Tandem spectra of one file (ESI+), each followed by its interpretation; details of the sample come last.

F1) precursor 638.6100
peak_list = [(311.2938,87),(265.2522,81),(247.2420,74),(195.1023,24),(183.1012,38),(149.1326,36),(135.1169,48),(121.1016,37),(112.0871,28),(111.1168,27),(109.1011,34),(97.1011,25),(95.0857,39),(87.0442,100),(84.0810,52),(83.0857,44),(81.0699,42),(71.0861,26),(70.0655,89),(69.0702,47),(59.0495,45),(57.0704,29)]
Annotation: Tentative formulas, best first: C40H80NO4+ (96% of fragment height). If C40H80NO4+: fragments: 311.2938 C20H39O2+, 265.2522 C18H33O+, 247.2420 C18H31+, 195.1023 C11H15O3+, 183.1012 C10H15O3+, 149.1326 C11H17+, 135.1169 C10H15+, 111.1168 C8H15+, 109.1011 C8H13+, 97.1011 C7H13+, 95.0857 C7H11+, 87.0442 C4H7O2+, 83.0857 C6H11+, 81.0699 C6H9+, 71.0861 C5H11+, 69.0702 C5H9+, 59.0495 C3H7O+, 57.0704 C4H9+. RT 452 s.

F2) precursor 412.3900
peak_list = [(412.3947,100,"C29H50N+ (precursor)"),(203.1799,1,"C15H23+"),(161.1327,1,"C12H17+"),(147.1169,1,"C11H15+"),(145.1021,1,"C11H13+"),(122.0966,2,"C8H12N+"),(121.1019,1),(109.1013,1,"C8H13+"),(109.0650,8),(108.0807,14,"C7H10N+"),(107.9669,1),(107.0857,1,"C8H11+"),(97.0647,7),(96.0809,9,"C6H10N+"),(95.0857,2,"C7H11+"),(90.9765,1),(83.0495,1),(82.0651,1,"C5H8N+"),(81.0700,2,"C6H9+"),(71.0862,1,"C5H11+"),(64.9778,1),(57.0705,1,"C4H9+")]
Annotation: Likely formula C29H49N ([M+H]+, ion C29H50N+). Class: Steroids and steroid derivatives. (p = 0.77). RT 454 s.
Structure candidates for C29H49N [M+H]+, most likely first: CCC(CCC(C)C1CCC2C3CCC4=CC(=N)CCC4(C)C3CCC12C)C(C)C (in silico), p=0.19; not listed, p=0.81

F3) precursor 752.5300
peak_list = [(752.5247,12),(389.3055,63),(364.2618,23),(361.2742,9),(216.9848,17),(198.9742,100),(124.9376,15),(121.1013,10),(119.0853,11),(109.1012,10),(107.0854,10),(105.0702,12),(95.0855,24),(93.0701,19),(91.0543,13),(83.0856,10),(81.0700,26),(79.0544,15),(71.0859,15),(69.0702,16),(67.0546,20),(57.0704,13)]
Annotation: Low-mass fragments fit 119.0853 C9H11+, 109.1012 C8H13+, 107.0854 C8H11+, 105.0702 C8H9+, 95.0855 C7H11+, 93.0701 C7H9+, 91.0543 C7H7+, 83.0856 C6H11+, 81.0700 C6H9+, 79.0544 C6H7+, 71.0859 C5H11+, 69.0702 C5H9+, 67.0546 C5H7+, 57.0704 C4H9+. RT 463 s.

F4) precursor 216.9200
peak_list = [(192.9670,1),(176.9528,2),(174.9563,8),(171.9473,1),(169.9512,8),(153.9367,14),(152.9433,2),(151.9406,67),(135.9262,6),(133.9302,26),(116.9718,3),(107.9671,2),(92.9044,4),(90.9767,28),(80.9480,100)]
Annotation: Likely inorganic or metal-containing ion. (p = 0.80). RT 463 s.

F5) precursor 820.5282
peak_list = [(820.5280,4,"C40H80NNaO12P+ (precursor)"),(578.5143,8),(561.5039,9),(560.5018,68),(538.5212,4,"C34H68NO3+"),(348.2871,27,"C20H39NNaO2+"),(334.2715,15,"C19H37NNaO2+"),(283.0184,100,"C6H13NaO9P+"),(282.9871,4),(265.0080,3),(203.0520,7,"C6H12NaO6+"),(198.9743,9),(184.0734,45),(120.9660,8),(109.1012,4),(97.1010,3),(95.0855,8,"C7H11+"),(86.0966,10,"C5H12N+"),(83.0858,4),(81.0700,4),(69.0702,3),(67.0546,3)]
Annotation: Likely formula C40H80NO12P ([M+Na]+, ion C40H80NNaO12P+). (p = 0.88). RT 463 s.

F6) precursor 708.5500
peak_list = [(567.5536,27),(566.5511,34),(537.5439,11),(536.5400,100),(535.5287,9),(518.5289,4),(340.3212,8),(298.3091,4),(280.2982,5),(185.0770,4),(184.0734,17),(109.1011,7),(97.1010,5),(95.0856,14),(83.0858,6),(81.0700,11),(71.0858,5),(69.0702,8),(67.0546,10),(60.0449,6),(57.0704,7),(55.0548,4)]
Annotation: Low-mass fragments fit 109.1011 C8H13+, 97.1010 C7H13+, 95.0856 C7H11+, 83.0858 C6H11+, 81.0700 C6H9+, 71.0858 C5H11+, 69.0702 C5H9+, 67.0546 C5H7+, 60.0449 C2H6NO+, 57.0704 C4H9+. RT 464 s.

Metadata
Species: Homo sapiens
Mass spectrometer: Q Exactive
Material: anal region
Extract: ethanol-water (9:1)
Method: C18 positive ESI, Q Exactive
Clinical group: healthy
Title: Amerindians UrbanizationGradient
